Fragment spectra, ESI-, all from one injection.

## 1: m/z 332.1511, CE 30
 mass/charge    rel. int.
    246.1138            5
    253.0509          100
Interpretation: Ion formula probably C18H22NO5-. Much of the strong signal is not assigned to this ion. It comes off at 447 s.

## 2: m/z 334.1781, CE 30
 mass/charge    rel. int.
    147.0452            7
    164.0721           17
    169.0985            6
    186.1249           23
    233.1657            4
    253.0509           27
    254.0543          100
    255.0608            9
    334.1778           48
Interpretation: Ion formula probably C17H24N3O4-. This scan alone may not settle the call. The spectrum may be mixed. It comes off at 447 s.

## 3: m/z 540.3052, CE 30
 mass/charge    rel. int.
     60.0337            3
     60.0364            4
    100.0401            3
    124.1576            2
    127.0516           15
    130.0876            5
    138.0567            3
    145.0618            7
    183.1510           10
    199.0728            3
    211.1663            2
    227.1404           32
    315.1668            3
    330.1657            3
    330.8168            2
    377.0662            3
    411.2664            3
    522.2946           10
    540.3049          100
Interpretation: Precursor loses H2O to 522.2946. It comes off at 448 s.

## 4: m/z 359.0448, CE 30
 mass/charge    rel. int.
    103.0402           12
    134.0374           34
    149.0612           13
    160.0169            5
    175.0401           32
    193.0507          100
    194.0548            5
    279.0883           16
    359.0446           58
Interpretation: Ion C17H12ClN2O5-, likely [M+Cl]- of C17H12N2O5; structure open. Another ion of the same compound would help confirm this. Confidence 0.76. It comes off at 449 s.
Peak formulas, by exact mass: m/z 149.0612 C9H9O2-; m/z 175.0401 C10H7O3-; m/z 193.0507 C10H9O4-; m/z 359.0446 C17H12ClN2O5- precursor

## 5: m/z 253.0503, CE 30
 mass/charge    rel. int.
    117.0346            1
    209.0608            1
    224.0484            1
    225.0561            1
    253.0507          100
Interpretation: Tentatively 7,4'-Dihydroxyflavone, O=c1cc(-c2ccc(O)cc2)oc2cc(O)ccc12 or a related isomer (C15H10O4, [M-H]-). Confidence 0.52. It comes off at 450 s.
Peak formulas, by exact mass: m/z 117.0346 C8H5O-; m/z 209.0608 C14H9O2- (loss of CO2); m/z 224.0484 C14H8O3-•; m/z 225.0561 C14H9O3- (loss of CO); m/z 253.0507 C15H9O4- precursor
Candidates for C15H10O4 [M-H]-, with the chance of each: 6,4'-Dihydroxyflavone, O=c1cc(-c2ccc(O)cc2)oc2ccc(O)cc12 0.30; 7,4'-Dihydroxyflavone, O=c1cc(-c2ccc(O)cc2)oc2cc(O)ccc12 0.07; rubiadin, Cc1c(O)cc2c(c1O)C(=O)c1ccccc1C2=O 0.07; 2,4-dihydroxy-1-methylanthracene-9,10-dione, Cc1c(O)cc(O)c2c1C(=O)c1ccccc1C2=O 0.05; 2',6-Dihydroxyflavone, O=c1cc(-c2ccccc2O)oc2ccc(O)cc12 0.04; not listed 0.47

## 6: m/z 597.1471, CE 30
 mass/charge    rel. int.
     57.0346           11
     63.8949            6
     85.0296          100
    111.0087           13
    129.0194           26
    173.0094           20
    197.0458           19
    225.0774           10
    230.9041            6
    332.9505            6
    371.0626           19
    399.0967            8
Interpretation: Unassigned. It comes off at 457 s.

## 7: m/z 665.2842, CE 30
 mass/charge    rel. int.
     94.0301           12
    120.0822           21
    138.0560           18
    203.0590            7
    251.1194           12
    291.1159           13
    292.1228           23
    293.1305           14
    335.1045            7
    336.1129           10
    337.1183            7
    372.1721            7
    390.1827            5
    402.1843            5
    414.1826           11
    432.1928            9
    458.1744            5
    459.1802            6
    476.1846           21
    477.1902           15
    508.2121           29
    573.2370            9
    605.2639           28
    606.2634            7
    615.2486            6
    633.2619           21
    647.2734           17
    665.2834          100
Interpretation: Precursor loses H2O to 647.2734, C2H4O2 to 605.2639. Ranked ion formulas (unconfirmed): C34H41N4O10- (94% of fragment height). It comes off at 463 s.

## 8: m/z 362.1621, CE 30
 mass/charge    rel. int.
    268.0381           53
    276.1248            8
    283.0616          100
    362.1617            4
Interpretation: Ranked ion formulas (unconfirmed): C19H24NO6- (45% of fragment height). If right, neutral C19H25NO6, [M-H]-. It comes off at 464 s.

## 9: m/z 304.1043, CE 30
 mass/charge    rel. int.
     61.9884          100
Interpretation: Ion formula probably C12H18NO8-. Confidence 0.71. It comes off at 475 s.

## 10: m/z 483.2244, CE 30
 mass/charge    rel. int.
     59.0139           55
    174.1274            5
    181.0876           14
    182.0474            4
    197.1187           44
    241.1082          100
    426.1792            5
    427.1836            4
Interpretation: Ion formula probably C24H35O10-. Confidence 0.52. It comes off at 476 s.
Peak formulas, by exact mass: m/z 59.0139 C2H3O2-; m/z 181.0876 C10H13O3-; m/z 197.1187 C11H17O3-; m/z 241.1082 C12H17O5-

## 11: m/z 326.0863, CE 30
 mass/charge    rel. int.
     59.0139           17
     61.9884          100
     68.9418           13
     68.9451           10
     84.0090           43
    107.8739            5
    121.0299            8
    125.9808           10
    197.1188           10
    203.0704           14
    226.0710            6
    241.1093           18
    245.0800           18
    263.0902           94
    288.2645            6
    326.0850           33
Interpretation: Ion formula probably C12H17NNaO8-. Another ion of the same compound would help confirm this. Confidence 0.70. The spectrum may be mixed. It comes off at 477 s.
Peak formulas, by exact mass: m/z 59.0139 C2H3O2-; m/z 84.0090 C3H2NO2-; m/z 121.0299 C7H5O2-; m/z 125.9808 C2HNNaO4-; m/z 326.0850 C12H17NNaO8- precursor

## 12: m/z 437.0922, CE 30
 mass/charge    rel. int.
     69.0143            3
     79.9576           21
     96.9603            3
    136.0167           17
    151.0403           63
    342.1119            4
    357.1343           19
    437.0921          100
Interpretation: Tentatively COc1cc(C2OCC3C(c4ccc(OS(=O)(=O)O)c(OC)c4)OCC23)ccc1O or a related isomer (C20H22O9S, [M-H]-). Class: Furanoid lignans. Confidence 0.52. It comes off at 481 s.
Peak formulas, by exact mass: m/z 96.9603 HO4S-; m/z 136.0167 C7H4O3-•; m/z 151.0403 C8H7O3-; m/z 357.1343 C20H21O6- (loss of SO3); m/z 437.0921 C20H21O9S- precursor
Candidates for C20H22O9S [M-H]-, with the chance of each: COc1cc(C2OCC3C(c4ccc(OS(=O)(=O)O)c(OC)c4)OCC23)ccc1O 0.39; not listed 0.61

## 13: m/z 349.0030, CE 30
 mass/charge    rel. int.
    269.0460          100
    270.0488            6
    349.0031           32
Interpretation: Ion C15H9O8S-, likely [M-H]- of C15H10O8S; structure open. Confidence 0.96. It comes off at 488 s.
Peak formulas, by exact mass: m/z 269.0460 C15H9O5- (loss of SO3); m/z 349.0031 C15H9O8S- precursor

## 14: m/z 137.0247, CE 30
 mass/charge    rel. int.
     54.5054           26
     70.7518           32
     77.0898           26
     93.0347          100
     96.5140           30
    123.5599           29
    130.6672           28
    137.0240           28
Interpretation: Ion formula C7H5O3-; adduct and structure open. This scan alone may not settle the call. Much of the strong signal is not assigned to this ion. It comes off at 496 s.

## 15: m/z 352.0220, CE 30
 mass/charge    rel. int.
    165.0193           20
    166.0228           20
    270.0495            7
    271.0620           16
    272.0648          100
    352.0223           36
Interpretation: Ion formula probably C14H8F2N3O4S-. Confidence 0.67. It comes off at 507 s.
Peak formulas, by exact mass: m/z 166.0228 C7H2F2N3-; m/z 270.0495 C14H6F2N3O- (loss of H2O3S); m/z 272.0648 C14H8F2N3O- (loss of SO3); m/z 352.0223 C14H8F2N3O4S- precursor
Candidates for C14H9F2N3O4S [M-H]-, with the chance of each: O=S(=O)(O)c1cc(O)c2ccc(Nc3cc(F)nc(F)n3)cc2c1 0.46; O=C(c1c(F)ccc(NS(=O)(=O)O)c1F)c1c[nH]c2ncccc12 0.04; not listed 0.50

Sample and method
Mass spectrometer: Thermo Scientific Q Exactive Plus
